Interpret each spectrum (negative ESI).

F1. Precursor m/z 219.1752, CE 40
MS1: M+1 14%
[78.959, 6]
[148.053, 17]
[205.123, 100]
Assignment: Ion formula probably C15H23O-. A better scan would help confirm this. Much of the strong signal is not assigned to this ion. Retention time: 14.0 min.

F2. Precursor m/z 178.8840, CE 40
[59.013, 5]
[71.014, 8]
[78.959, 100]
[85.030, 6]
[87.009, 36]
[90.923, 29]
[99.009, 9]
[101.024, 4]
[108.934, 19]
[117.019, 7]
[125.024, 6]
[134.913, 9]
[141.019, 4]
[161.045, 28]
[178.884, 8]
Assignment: No confident match or formula. The spectrum may be mixed. Retention time: 14.0 min.

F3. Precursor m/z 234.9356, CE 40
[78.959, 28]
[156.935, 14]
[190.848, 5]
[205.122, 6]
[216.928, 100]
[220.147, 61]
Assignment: Likely inorganic or metal-containing ion. The spectrum may be mixed. Retention time: 14.0 min.

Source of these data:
Acquired on: Thermo Q Exactive HF-X Orbitrap
This injection: run type: pooled QC; method: data-dependent MS/MS, negative mode; chromatography: HILIC; SeQuant ZIC- pHILIC (150 x 2.1mm,5um); material: Brain
Project: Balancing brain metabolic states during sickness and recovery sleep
